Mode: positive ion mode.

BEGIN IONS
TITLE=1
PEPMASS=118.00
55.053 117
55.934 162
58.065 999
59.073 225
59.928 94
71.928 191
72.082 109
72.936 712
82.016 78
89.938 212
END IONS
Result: Likely inorganic or metal-containing ion. Observed at 132 s.

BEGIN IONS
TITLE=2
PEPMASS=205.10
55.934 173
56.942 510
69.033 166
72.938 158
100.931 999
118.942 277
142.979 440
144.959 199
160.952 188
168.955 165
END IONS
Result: Likely inorganic or metal-containing ion. Observed at 132 s.

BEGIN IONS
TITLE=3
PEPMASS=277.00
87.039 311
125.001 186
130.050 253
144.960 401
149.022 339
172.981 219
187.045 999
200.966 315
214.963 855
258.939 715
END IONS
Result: Likely inorganic or metal-containing ion. A better scan would help confirm this. The spectrum may be mixed. Observed at 132 s.

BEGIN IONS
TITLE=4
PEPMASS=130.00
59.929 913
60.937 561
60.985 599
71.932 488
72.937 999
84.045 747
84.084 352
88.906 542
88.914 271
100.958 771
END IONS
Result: Likely inorganic or metal-containing ion. Observed at 133 s.

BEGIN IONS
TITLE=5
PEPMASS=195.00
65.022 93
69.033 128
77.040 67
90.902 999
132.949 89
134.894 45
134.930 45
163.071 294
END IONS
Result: Likely inorganic or metal-containing ion. Observed at 133 s.

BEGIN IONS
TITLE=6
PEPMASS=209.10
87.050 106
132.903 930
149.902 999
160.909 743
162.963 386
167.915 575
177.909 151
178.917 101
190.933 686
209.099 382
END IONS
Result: Likely inorganic or metal-containing ion. Observed at 133 s.

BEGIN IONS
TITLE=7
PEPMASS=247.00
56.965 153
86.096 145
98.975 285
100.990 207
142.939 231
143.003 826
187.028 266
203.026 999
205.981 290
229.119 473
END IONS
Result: Likely inorganic or metal-containing ion. A better scan would help confirm this. Observed at 133 s.

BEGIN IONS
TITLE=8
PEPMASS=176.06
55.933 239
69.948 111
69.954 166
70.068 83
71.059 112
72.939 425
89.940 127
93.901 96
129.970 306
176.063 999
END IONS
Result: Likely inorganic or metal-containing ion. A better scan would help confirm this. Observed at 133 s.

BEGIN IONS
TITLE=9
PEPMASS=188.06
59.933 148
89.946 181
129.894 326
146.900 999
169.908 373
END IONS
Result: Likely inorganic or metal-containing ion. A better scan would help confirm this. Observed at 133 s.

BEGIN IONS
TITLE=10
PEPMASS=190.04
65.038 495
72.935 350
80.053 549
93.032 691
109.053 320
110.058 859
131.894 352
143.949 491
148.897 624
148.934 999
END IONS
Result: Likely inorganic or metal-containing ion. A better scan would help confirm this. Observed at 134 s.

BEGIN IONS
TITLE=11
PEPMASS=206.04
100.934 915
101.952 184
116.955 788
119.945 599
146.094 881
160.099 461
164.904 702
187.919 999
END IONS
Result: Likely inorganic or metal-containing ion. A better scan would help confirm this. Observed at 134 s.

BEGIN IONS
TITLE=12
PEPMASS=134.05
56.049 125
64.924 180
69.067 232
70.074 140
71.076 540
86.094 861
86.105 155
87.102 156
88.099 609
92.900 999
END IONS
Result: Likely inorganic or metal-containing ion. A better scan would help confirm this. Observed at 134 s.

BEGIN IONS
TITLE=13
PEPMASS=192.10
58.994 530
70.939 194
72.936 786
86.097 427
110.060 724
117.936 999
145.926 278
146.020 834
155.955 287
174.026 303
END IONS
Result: Likely inorganic or metal-containing ion. A better scan would help confirm this. Observed at 134 s.

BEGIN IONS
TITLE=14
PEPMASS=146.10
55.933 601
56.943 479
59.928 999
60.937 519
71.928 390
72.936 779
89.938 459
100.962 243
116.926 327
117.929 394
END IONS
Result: Likely inorganic or metal-containing ion. Observed at 134 s.

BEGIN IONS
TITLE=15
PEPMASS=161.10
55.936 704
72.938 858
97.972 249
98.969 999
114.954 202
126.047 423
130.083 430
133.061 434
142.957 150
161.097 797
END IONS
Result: Likely inorganic or metal-containing ion. A better scan would help confirm this. Observed at 134 s.

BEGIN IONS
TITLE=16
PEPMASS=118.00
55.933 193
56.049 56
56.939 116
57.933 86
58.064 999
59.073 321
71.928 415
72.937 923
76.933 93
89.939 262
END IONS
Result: Likely inorganic or metal-containing ion. Observed at 135 s.

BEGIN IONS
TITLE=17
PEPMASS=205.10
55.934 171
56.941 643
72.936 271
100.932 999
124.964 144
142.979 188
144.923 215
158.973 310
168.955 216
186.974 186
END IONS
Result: Likely inorganic or metal-containing ion. Observed at 135 s.

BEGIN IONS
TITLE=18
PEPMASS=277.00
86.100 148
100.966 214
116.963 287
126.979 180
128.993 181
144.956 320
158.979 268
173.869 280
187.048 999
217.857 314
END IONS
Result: Likely inorganic or metal-containing ion. A better scan would help confirm this. Observed at 135 s.

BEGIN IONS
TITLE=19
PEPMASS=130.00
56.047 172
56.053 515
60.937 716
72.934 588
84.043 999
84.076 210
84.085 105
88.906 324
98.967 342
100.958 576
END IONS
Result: Likely inorganic or metal-containing ion. A better scan would help confirm this. Observed at 135 s.

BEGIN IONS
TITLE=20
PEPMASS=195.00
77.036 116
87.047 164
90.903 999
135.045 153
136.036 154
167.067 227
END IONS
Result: Likely inorganic or metal-containing ion. A better scan would help confirm this. Observed at 135 s.

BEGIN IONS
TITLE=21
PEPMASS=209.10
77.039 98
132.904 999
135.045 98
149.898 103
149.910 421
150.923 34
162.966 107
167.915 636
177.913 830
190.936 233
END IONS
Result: Likely inorganic or metal-containing ion. A better scan would help confirm this. Observed at 135 s.

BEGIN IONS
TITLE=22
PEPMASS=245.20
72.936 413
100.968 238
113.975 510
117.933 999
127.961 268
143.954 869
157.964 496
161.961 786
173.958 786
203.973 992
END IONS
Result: Likely inorganic or metal-containing ion. A better scan would help confirm this. Observed at 135 s.

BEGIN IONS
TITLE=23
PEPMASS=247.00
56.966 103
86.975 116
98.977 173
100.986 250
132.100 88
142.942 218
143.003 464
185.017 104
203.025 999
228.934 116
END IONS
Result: Likely inorganic or metal-containing ion. A better scan would help confirm this. Observed at 135 s.

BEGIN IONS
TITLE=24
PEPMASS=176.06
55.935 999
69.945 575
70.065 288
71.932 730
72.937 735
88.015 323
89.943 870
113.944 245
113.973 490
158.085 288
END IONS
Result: Likely inorganic or metal-containing ion. A better scan would help confirm this. Observed at 136 s.

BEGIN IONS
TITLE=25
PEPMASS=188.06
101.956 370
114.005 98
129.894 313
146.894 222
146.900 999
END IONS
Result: Likely inorganic or metal-containing ion. A better scan would help confirm this. Observed at 136 s.

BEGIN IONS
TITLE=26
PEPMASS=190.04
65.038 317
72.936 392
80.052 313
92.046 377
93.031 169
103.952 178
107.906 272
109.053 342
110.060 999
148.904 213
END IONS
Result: Likely inorganic or metal-containing ion. A better scan would help confirm this. Observed at 136 s.

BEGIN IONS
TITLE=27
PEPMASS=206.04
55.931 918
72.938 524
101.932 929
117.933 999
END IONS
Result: Likely inorganic or metal-containing ion. A better scan would help confirm this. Observed at 136 s.

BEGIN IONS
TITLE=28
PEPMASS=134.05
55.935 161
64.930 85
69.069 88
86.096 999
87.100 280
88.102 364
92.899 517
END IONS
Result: Likely inorganic or metal-containing ion. A better scan would help confirm this. Observed at 136 s.

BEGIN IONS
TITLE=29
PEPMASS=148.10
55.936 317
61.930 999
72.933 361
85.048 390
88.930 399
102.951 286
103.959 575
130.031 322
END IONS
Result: Likely inorganic or metal-containing ion. A better scan would help confirm this. Observed at 136 s.

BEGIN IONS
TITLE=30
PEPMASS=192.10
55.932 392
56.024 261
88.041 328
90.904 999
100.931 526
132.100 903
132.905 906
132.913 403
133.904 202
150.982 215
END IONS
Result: Likely inorganic or metal-containing ion. A better scan would help confirm this. Observed at 136 s.

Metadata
Organism or sample type: Mus musculus
Acquired on: ABI Sciex 5600 TripleTOF
Treatment: untreated control
Material: serum
Genotype: wild type
Sample: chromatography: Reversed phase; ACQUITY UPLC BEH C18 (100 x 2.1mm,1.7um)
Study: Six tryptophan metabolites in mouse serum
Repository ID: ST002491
